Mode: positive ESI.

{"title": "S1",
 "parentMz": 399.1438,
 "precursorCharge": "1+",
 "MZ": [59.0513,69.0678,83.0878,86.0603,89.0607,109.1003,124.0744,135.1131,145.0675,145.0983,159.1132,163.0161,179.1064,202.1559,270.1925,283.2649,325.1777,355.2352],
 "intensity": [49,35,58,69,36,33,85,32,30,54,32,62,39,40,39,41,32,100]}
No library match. No confident formula. Fragments with one fitting formula: 109.1003 C8H13+, 86.0603 C4H8NO+. Elutes at 1.7 min.

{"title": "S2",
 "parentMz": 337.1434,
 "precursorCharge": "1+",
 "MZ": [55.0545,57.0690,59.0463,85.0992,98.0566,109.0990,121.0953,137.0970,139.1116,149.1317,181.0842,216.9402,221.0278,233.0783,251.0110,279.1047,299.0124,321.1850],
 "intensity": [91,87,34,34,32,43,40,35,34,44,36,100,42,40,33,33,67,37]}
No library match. No confident formula. Fragments with one fitting formula: 149.1317 C11H17+, 139.1116 C9H15O+, 57.0690 C4H9+, 55.0545 C4H7+. Elutes at 1.5 min.

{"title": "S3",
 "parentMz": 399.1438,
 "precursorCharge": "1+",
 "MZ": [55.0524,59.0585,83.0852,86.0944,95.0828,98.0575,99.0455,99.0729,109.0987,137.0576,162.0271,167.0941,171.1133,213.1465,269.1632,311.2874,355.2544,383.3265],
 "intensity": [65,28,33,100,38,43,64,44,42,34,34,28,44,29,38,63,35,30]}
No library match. No confident formula. Fragments with one fitting formula: 83.0852 C6H11+. Elutes at 1.0 min.

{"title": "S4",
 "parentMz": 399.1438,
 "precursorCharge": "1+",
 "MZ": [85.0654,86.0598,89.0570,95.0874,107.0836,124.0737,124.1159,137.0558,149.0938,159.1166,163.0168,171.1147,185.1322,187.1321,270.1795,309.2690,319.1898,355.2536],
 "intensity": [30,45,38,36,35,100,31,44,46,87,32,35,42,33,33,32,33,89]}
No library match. No confident formula. Fragments with one fitting formula: 159.1166 C12H15+, 86.0598 C4H8NO+, 85.0654 C5H9O+. Elutes at 1.6 min.

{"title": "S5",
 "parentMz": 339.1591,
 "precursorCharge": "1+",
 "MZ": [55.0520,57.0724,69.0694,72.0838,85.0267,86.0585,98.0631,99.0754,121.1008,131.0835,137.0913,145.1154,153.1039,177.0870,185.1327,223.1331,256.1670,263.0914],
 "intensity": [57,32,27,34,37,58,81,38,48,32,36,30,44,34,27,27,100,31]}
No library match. No confident formula. Fragments with one fitting formula: 121.1008 C9H13+, 69.0694 C5H9+. Elutes at 1.2 min.

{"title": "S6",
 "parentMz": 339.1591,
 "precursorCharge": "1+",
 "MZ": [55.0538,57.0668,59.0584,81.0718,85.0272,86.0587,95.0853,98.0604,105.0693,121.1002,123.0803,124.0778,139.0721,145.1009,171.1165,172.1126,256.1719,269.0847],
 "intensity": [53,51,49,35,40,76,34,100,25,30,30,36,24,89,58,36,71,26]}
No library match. No confident formula. Fragments with one fitting formula: 172.1126 C12H14N+, 171.1165 C13H15+, 145.1009 C11H13+, 121.1002 C9H13+, 105.0693 C8H9+, 98.0604 C5H8NO+, 95.0853 C7H11+, 55.0538 C4H7+. Elutes at 1.1 min.

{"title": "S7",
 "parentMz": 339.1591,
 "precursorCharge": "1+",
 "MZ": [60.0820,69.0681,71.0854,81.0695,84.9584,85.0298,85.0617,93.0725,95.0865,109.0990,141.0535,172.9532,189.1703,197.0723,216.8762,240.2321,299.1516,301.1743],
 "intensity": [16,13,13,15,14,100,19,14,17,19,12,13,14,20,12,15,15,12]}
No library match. No confident formula. Fragments with one fitting formula: 81.0695 C6H9+, 71.0854 C5H11+. Elutes at 1.8 min.

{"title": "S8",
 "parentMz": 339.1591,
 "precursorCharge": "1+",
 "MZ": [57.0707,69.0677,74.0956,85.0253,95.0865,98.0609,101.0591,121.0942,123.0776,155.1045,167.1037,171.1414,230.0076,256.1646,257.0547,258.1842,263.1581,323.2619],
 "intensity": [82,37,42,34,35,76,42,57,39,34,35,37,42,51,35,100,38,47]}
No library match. No confident formula. Fragments with one fitting formula: 74.0956 C4H12N+, 57.0707 C4H9+. Elutes at 1.4 min.

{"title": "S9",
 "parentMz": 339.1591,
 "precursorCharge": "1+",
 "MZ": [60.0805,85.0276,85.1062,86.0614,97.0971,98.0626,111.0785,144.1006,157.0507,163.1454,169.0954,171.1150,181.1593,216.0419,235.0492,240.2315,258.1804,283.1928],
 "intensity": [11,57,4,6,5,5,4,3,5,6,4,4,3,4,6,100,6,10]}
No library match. No confident formula. Fragments with one fitting formula: 85.0276 C4H5O2+, 60.0805 C3H10N+. Elutes at 1.6 min.

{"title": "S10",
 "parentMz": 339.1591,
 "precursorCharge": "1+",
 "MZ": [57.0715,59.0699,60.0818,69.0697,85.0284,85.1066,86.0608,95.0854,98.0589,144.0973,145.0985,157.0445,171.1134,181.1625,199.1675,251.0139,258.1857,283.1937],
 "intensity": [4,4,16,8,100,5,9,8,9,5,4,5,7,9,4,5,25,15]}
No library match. No confident formula. Fragments with one fitting formula: 95.0854 C7H11+, 86.0608 C4H8NO+, 85.0284 C4H5O2+, 69.0697 C5H9+. Elutes at 1.5 min.

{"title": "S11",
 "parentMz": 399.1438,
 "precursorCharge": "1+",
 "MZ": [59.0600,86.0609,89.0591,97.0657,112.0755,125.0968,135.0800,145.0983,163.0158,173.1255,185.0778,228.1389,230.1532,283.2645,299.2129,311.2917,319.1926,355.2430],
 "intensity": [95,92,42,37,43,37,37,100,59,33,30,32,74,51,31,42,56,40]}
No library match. No confident formula. Fragments with one fitting formula: 89.0591 C4H9O2+, 59.0600 C2H7N2+. Elutes at 1.4 min.

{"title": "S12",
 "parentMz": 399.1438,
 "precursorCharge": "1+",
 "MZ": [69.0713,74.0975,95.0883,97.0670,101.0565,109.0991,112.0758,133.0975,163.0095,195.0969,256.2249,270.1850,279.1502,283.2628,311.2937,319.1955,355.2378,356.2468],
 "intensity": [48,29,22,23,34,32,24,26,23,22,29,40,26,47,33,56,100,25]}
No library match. No confident formula. Fragments with one fitting formula: 112.0758 C6H10NO+. Elutes at 1.3 min.

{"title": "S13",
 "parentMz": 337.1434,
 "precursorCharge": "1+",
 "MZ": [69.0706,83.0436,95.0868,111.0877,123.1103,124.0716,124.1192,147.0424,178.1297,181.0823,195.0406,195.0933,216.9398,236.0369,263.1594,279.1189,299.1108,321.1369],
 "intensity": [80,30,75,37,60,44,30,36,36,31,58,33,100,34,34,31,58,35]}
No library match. No confident formula. Fragments with one fitting formula: 69.0706 C5H9+. Elutes at 1.8 min.

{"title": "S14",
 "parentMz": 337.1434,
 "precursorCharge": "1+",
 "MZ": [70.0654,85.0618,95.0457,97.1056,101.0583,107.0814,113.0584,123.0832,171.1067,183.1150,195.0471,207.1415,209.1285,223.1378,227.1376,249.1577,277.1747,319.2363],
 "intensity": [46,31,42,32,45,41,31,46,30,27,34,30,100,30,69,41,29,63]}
Tentative composition C13H25N2O6S+. This spectrum alone may not be enough to confirm it. Elutes at 1.7 min.
Peaks: m/z 277.1747 C12H25N2O5+ (loss of COS); m/z 227.1376 C11H19N2O3+; m/z 209.1285 C11H17N2O2+; m/z 207.1415 C10H23O2S+; m/z 195.0471 C10H11O2S+; m/z 107.0814 C3H11N2O2+; m/z 70.0654 C4H8N+

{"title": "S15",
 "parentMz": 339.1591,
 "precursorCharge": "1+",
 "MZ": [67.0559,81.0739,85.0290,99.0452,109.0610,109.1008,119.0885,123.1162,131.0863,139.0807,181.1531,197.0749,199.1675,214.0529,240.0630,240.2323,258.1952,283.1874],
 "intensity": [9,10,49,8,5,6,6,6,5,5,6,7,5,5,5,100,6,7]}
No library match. No confident formula. Fragments with one fitting formula: 123.1162 C9H15+, 109.1008 C8H13+, 85.0290 C4H5O2+. Elutes at 1.6 min.

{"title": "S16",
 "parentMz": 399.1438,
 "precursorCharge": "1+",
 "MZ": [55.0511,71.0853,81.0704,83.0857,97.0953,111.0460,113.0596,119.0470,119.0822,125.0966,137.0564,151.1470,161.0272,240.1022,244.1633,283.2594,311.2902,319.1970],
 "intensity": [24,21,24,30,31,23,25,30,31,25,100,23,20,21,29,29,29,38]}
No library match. No confident formula. Fragments with one fitting formula: 151.1470 C11H19+, 125.0966 C8H13O+, 113.0596 C6H9O2+, 83.0857 C6H11+, 81.0704 C6H9+, 71.0853 C5H11+. Elutes at 1.1 min.

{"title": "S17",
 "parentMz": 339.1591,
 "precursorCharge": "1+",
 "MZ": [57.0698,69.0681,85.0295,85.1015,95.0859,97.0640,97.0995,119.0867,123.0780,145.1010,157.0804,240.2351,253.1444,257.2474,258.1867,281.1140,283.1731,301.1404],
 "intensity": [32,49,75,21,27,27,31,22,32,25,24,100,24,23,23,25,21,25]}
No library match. No confident formula. Fragments with one fitting formula: 145.1010 C11H13+, 95.0859 C7H11+, 85.1015 C6H13+, 57.0698 C4H9+. Elutes at 1.7 min.

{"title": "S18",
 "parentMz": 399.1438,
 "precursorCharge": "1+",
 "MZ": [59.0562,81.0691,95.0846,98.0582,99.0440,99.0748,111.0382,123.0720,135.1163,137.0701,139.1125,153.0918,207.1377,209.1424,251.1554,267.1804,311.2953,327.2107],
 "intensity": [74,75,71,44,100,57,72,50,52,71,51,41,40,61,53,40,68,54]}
Tentative composition C22H23O7+. Much of the strong signal is not assigned to this ion. Elutes at 1.1 min.

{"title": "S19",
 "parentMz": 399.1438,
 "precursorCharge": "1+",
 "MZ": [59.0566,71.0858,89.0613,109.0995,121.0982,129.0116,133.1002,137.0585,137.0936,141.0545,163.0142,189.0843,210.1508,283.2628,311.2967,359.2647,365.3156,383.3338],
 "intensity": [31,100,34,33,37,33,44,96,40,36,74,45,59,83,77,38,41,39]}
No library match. No confident formula. Fragments with one fitting formula: 141.0545 C7H9O3+, 133.1002 C10H13+, 71.0858 C5H11+. Elutes at 1.2 min.

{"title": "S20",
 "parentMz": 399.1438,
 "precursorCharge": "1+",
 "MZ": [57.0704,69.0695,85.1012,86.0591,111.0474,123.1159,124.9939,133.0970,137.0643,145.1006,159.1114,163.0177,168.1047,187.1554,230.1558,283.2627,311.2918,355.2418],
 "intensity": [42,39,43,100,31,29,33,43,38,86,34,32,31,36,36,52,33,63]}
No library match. No confident formula. Fragments with one fitting formula: 145.1006 C11H13+, 123.1159 C9H15+, 86.0591 C4H8NO+, 85.1012 C6H13+, 69.0695 C5H9+, 57.0704 C4H9+. Elutes at 1.7 min.

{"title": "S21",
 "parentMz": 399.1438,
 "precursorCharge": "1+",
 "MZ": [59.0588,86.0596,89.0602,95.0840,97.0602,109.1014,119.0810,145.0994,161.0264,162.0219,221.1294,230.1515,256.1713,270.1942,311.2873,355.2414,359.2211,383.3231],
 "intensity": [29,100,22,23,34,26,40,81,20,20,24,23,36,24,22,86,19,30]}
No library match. No confident formula. Fragments with one fitting formula: 119.0810 C4H11N2O2+, 109.1014 C8H13+, 89.0602 C4H9O2+, 86.0596 C4H8NO+. Elutes at 1.4 min.

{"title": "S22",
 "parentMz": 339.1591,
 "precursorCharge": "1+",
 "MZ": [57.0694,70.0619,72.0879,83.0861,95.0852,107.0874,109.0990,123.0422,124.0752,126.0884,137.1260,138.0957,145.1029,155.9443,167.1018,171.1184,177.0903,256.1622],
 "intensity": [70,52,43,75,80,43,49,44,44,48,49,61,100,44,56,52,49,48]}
Tentative composition C21H23O4+. Much of the strong signal is not assigned to this ion. Elutes at 1.3 min.

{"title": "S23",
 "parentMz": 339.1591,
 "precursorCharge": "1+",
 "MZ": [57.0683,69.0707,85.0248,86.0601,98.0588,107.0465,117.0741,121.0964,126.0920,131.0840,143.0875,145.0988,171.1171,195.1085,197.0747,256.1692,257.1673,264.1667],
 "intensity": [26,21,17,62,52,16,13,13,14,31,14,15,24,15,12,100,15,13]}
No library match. No confident formula. Fragments with one fitting formula: 171.1171 C13H15+, 126.0920 C7H12NO+, 121.0964 C4H13N2O2+, 86.0601 C4H8NO+, 69.0707 C5H9+. Elutes at 1.2 min.

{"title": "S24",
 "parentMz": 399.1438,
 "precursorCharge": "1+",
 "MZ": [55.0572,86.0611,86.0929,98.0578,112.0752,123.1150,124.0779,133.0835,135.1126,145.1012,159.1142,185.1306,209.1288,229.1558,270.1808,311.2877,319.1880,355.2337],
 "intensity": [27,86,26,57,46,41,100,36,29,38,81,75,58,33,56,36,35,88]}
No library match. No confident formula. Fragments with one fitting formula: 145.1012 C11H13+. Elutes at 1.6 min.

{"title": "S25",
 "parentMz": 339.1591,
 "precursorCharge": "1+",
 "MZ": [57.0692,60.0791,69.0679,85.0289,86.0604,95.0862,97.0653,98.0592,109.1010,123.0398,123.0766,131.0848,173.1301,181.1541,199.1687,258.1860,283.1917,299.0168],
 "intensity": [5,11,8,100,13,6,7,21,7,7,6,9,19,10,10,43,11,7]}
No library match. No confident formula. Fragments with one fitting formula: 131.0848 C10H11+, 109.1010 C8H13+, 97.0653 C6H9O+, 95.0862 C7H11+, 86.0604 C4H8NO+, 85.0289 C4H5O2+, 57.0692 C4H9+. Elutes at 1.5 min.

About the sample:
Sample origin: Homo sapiens
Instrument: 6520 Quadrupole Time-of-Flight LC/MS
Preparation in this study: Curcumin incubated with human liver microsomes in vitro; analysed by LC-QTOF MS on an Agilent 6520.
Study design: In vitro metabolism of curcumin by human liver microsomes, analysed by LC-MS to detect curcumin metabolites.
Run details: setting: in vitro incubation; treatment: curcumin; material: human liver microsomes
Dataset: curcumin metabolite by human liver microsomes in vitro
